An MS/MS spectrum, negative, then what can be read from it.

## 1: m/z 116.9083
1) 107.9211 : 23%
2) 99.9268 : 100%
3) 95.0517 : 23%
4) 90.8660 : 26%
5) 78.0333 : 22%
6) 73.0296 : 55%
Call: Likely inorganic or metal-containing ion. The spectrum may be mixed. RT = 239 s Energy setting: 53.

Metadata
Source: Rattus norvegicus
Acquired on: Thermo Q Exactive Orbitrap
Material: serum
Treatment: vehicle (saline)
Health: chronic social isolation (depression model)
Time: 3 weeks treatment
Run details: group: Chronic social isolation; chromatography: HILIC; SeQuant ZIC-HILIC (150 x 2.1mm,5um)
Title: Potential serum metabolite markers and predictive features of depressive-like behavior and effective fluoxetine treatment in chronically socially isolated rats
